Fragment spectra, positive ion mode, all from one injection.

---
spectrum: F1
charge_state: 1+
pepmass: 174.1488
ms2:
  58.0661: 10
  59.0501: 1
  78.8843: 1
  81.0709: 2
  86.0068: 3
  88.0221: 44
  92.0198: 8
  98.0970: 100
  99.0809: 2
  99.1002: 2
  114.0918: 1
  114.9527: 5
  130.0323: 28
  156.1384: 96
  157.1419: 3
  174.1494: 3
Composition C9H20NO2+; not identified further. (p = 1.00). Retention 449 s.
Peaks: 174.1494 precursor; 156.1384 C9H18NO+ loss of H2O; 98.0970 C6H12N+ loss of C3H8O2; 58.0661 C3H8N+
Chance of each structure for C9H21NO3 [M+H-H2O]+: Triisopropanolamine, CC(O)CN(CC(C)O)CC(C)O: 0.30; something else: 0.70

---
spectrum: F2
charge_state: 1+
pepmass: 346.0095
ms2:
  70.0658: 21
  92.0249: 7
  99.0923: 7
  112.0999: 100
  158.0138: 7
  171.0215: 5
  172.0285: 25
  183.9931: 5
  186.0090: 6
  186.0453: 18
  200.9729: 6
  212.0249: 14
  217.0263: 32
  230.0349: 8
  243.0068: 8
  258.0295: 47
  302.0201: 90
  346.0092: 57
Neutral losses: CO2 to 302.0201. Small ions: 99.0923 C5H11N2+, 92.0249 C4H2N3+, 70.0658 C4H8N+. Often a marker: 70.0658 (proline immonium); isomers are possible. Retention 486 s.

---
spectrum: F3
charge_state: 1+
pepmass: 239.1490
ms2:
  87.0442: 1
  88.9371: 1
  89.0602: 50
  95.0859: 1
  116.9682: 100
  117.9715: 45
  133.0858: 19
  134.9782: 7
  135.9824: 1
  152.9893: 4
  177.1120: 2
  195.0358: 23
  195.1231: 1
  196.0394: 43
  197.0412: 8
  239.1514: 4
Best ion formula, uncertain: C10H23O6+. The call may need more than this one scan. Some main peaks are unassigned, so the spectrum may be mixed. Retention 353 s.

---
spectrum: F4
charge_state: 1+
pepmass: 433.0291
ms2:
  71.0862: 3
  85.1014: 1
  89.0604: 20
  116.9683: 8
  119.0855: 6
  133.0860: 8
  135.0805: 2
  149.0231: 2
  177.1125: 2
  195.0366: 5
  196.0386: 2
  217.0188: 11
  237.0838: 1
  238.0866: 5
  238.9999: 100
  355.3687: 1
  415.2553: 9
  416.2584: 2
Small ions: 133.0860 C6H13O3+, 119.0855 C9H11+, 89.0604 C4H9O2+. Often a marker: 89.0604 (polyethylene glycol unit); isomers are possible. Retention 314 s.

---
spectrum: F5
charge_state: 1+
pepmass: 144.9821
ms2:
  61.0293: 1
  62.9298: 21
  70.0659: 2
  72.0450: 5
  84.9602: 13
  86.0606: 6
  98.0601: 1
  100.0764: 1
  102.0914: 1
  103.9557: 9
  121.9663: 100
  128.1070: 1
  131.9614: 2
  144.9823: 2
Reads as inorganic or metal-containing ion. (p = 0.80). Retention 531 s.

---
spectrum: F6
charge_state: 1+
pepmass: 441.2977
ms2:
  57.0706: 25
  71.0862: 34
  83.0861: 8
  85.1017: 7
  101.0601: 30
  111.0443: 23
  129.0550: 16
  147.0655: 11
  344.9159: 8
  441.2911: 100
Small ions: 147.0655 C6H11O4+, 129.0550 C6H9O3+, 111.0443 C6H7O2+, 101.0601 C5H9O2+, 85.1017 C6H13+, 83.0861 C6H11+, 71.0862 C5H11+. Retention 442 s.

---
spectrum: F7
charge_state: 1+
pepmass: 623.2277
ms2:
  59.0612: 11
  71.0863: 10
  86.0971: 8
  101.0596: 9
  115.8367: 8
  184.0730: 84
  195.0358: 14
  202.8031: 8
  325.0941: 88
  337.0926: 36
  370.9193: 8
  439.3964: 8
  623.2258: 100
Small ions: 101.0596 C5H9O2+, 86.0971 C5H12N+, 71.0863 C5H11+. Retention 310 s.

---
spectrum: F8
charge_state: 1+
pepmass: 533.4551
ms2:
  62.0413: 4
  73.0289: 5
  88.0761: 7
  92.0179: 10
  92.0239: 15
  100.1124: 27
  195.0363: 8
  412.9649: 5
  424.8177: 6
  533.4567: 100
Composition C32H62NaO4+; not identified further. This ion alone may not settle the call. Retention 470 s.

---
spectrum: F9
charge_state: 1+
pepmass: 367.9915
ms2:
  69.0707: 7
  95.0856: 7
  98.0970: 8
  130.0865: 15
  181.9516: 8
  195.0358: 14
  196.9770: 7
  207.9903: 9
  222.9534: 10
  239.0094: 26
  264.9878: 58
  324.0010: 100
Likely iron adduct ion: FeC9H14NO11+. (p = 0.81). Retention 390 s.

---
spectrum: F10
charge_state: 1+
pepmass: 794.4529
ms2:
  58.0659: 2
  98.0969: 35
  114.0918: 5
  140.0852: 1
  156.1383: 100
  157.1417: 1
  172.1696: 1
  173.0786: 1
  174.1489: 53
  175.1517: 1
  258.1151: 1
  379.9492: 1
Small ions: 114.0918 C6H12NO+, 98.0969 C6H12N+. Retention 419 s.

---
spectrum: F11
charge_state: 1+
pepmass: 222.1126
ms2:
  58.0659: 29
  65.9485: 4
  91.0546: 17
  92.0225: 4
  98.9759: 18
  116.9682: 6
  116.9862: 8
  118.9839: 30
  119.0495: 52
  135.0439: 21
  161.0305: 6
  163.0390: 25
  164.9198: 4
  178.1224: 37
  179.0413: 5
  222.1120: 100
Best ion formula, uncertain: C12H16NO3+. This scan alone may not settle the call. (p = 0.81). Retention 493 s.
Peaks: 222.1120 precursor; 178.1224 C11H16NO+ loss of CO2; 163.0390 C9H7O3+ loss of C3H9N; 135.0439 C8H7O2+ loss of C4H9NO; 119.0495 C8H7O+; 91.0546 C7H7+; 58.0659 C3H8N+

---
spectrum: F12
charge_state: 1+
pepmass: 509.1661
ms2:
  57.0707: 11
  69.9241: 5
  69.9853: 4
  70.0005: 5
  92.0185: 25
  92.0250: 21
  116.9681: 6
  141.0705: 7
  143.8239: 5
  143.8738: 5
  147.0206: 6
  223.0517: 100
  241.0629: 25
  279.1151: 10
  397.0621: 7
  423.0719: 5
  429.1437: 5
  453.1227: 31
Small ions: 141.0705 C11H9+, 92.0250 C4H2N3+. Retention 418 s.

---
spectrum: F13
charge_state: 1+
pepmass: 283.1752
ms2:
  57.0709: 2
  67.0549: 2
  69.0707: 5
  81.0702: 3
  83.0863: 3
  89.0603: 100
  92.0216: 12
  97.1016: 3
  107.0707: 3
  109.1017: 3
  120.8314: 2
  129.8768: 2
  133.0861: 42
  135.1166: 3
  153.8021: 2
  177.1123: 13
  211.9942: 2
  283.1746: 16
Likely Hexaethylene glycol, OCCOCCOCCOCCOCCOCCO or a close isomer (C12H26O7, [M+H]+). Class: Organooxygen compounds. (p = 0.75). Retention 285 s.
Peaks: 283.1746 precursor; 177.1123 C8H17O4+; 133.0861 C6H13O3+; 89.0603 C4H9O2+; 69.0707 C5H9+
Chance of each structure for C12H26O7 [M+H]+: Hexaethylene glycol, OCCOCCOCCOCCOCCOCCO: 0.45; something else: 0.55

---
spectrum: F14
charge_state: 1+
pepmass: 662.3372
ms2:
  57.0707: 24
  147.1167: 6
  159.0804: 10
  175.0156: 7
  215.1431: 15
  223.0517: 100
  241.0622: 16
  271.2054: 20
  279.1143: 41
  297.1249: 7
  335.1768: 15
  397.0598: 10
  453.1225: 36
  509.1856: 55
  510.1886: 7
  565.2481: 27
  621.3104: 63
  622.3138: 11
Best ion formula, uncertain: C35H54NO7P2+. This ion alone may not settle the call. Retention 420 s.

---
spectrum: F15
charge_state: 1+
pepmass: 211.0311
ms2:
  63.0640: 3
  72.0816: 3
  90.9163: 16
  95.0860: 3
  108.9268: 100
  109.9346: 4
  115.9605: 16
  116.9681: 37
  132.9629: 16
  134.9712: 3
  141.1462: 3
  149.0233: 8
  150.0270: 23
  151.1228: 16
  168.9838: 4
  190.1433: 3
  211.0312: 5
Reads as inorganic or metal-containing ion. (p = 0.80). Retention 390 s.

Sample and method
Mass spectrometer: Q-Exactive MS
Study design: Lipidomic profiling of human samples from a type 2 diabetes mellitus study measured on a Q-Exactive mass spectrometer.
Run type: pooled QC
Data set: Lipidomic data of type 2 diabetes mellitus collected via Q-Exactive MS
Tags: metabolomics
MassIVE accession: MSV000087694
